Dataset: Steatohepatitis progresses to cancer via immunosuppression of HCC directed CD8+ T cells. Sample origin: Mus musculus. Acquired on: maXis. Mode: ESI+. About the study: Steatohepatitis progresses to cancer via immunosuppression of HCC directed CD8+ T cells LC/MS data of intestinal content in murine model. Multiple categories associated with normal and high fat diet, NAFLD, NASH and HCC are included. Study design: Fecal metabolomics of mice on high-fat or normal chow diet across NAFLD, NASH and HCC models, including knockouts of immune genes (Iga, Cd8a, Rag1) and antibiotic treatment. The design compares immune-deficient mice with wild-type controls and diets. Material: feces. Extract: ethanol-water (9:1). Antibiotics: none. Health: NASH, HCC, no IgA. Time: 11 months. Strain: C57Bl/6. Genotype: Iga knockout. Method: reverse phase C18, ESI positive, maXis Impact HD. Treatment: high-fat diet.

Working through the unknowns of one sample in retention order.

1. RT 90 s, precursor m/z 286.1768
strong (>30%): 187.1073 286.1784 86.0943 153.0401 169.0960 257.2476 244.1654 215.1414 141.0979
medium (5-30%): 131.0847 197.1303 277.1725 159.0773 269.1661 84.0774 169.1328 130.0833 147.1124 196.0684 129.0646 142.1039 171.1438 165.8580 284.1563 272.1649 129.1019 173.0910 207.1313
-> Mass differences fit C2H2O to 244.1654. Small ions: 173.0910 C7H13N2O3+, 131.0847 C10H11+, 129.1019 C6H13N2O+, 129.0646 C5H9N2O2+.

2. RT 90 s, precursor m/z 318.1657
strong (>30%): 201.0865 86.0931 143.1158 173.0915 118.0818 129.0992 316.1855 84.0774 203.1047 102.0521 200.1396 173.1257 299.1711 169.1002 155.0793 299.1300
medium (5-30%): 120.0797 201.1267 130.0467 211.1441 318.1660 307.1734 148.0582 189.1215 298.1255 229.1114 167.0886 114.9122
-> Ion formula probably C13H24N3O6+.

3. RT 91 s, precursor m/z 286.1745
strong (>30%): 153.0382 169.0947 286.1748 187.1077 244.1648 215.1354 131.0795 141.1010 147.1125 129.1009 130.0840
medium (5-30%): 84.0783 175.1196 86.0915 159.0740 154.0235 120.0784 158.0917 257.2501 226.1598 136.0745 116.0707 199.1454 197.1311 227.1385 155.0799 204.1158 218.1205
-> Ion formula probably C13H24N3O4+. A better scan would help confirm this.

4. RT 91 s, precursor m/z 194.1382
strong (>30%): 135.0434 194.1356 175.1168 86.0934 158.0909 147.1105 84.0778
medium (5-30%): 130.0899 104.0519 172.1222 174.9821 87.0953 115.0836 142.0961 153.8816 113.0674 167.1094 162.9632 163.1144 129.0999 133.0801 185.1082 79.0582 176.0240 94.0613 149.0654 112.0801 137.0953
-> Unknown.

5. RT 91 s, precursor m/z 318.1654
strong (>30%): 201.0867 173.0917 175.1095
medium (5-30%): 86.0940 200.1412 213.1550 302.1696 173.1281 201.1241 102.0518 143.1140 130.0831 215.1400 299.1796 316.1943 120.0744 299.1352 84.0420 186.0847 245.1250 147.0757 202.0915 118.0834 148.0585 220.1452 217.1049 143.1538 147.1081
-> Ion formula probably C13H24N3O6+.

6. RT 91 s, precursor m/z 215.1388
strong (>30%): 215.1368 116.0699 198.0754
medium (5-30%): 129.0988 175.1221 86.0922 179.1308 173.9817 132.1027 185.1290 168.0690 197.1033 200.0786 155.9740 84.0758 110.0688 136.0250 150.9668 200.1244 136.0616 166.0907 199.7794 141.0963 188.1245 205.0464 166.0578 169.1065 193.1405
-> Ion formula probably C10H19N2O3+. Some main peaks are unassigned, so the spectrum may be mixed.

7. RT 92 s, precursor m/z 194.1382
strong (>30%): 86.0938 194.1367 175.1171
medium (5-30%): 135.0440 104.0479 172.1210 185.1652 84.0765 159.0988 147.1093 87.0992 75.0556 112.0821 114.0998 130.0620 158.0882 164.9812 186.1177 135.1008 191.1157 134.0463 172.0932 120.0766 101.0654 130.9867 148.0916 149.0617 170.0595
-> Small ions: 135.1008 C6H15O3+.

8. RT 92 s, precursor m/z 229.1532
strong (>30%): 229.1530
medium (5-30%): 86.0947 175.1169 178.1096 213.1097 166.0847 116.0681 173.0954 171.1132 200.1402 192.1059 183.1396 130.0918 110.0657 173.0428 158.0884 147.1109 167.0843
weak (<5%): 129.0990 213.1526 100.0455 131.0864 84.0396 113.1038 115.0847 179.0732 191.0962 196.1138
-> Ion formula probably C11H21N2O3+. A better scan would help confirm this.

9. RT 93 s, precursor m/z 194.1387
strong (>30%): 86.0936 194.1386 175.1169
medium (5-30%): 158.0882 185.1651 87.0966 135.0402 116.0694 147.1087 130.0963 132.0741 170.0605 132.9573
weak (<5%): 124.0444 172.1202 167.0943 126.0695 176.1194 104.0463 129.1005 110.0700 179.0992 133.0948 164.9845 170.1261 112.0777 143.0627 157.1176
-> Unknown.

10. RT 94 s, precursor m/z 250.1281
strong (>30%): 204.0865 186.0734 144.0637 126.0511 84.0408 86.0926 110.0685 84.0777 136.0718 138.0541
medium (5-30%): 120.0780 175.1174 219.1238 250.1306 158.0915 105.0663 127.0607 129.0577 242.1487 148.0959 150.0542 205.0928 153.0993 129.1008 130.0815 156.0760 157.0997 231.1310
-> Ion formula probably C10H20NO6+. A better scan would help confirm this.

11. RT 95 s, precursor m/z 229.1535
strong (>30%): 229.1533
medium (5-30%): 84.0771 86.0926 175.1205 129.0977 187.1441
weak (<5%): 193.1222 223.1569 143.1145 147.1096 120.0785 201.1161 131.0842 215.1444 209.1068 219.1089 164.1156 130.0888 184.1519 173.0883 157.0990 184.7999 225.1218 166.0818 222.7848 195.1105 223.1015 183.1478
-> Ion formula probably C11H21N2O3+. A better scan would help confirm this.

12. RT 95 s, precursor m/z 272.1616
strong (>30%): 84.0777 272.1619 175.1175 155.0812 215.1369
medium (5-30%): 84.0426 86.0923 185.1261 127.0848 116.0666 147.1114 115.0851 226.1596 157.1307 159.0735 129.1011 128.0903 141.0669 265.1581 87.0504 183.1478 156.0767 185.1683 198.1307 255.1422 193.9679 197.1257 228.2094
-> Unknown.

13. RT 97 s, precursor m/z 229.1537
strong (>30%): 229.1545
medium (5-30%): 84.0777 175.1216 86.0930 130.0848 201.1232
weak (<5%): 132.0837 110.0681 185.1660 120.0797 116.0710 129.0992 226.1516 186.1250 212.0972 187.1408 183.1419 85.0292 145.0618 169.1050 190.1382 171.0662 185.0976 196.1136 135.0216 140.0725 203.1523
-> The ion is C11H21N2O3+. A better scan would help confirm this.

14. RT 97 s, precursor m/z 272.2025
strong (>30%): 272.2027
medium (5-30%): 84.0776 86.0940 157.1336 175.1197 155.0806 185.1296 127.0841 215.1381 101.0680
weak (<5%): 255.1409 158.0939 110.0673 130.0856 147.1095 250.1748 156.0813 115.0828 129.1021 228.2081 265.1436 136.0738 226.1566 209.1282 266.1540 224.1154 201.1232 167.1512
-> No confident match or formula.

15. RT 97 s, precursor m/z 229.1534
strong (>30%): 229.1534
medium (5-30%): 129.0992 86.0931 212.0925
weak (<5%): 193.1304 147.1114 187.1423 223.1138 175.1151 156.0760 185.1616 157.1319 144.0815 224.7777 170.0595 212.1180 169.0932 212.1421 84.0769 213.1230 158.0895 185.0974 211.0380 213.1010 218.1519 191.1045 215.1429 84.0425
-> The ion is C11H21N2O3+. A better scan would help confirm this.
